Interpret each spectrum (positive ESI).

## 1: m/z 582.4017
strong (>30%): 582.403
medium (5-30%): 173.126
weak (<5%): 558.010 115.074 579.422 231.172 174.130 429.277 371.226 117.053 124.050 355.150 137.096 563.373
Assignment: Low-mass fragments fit 137.096 C9H13O+, 124.050 C5H6N3O+. No confident formula. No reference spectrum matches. tR 4.7 min.

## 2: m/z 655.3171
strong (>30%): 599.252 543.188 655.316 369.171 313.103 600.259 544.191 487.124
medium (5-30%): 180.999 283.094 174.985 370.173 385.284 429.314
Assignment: Precursor loses C4H8 to 599.252. No confident formula. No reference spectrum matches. tR 5.3 min.

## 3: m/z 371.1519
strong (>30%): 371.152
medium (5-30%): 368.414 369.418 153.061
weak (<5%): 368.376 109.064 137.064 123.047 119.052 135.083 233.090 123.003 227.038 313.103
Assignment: No confident formula. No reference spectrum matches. tR 5.0 min.

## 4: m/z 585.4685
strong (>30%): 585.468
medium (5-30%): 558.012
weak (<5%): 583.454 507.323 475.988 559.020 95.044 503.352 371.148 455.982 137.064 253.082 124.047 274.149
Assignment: No confident formula. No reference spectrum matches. tR 5.0 min.

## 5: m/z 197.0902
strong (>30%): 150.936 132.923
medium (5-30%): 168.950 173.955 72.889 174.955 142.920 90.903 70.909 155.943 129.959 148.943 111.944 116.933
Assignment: Likely inorganic or metal-containing ion. tR 9.9 min.

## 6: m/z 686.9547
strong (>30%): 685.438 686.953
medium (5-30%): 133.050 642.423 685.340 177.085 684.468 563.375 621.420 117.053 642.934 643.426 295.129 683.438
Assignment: Low-mass fragments fit 133.050 C6H5N4+. No confident formula. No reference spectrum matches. tR 4.4 min.

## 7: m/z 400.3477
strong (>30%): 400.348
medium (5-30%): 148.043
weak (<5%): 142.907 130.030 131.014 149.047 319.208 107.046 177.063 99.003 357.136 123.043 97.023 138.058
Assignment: No confident formula. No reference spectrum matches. tR 5.1 min.

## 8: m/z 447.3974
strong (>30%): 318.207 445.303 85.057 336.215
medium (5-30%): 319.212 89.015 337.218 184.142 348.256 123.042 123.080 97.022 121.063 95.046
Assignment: Low-mass fragments fit 123.080 C8H11O+. No confident formula. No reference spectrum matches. tR 4.6 min.

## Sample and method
Organism or sample type: Pseudo-nitzschia multistriata
Acquired on: impact HD
Preparation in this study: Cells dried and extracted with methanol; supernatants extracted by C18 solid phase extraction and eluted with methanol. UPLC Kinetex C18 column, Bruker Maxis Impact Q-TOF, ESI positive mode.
Study design: and exo-metabolomes of different Pseudo-nitzschia multistriata diatom strains were profiled by LC-MS/MS. Cell pellets (endometabolome) and culture medium extracts (exometabolome) from many strains were analysed, together with medium blanks and QC runs.
Sample metadata: material: culture supernatant (exometabolome); extract: methanol; C18 solid phase extraction
Data set: Pseudo-nitzschia multistriata
Keywords: Pseudo-nitzschia, Natural Products, Endometabolome, Exometabolome
MassIVE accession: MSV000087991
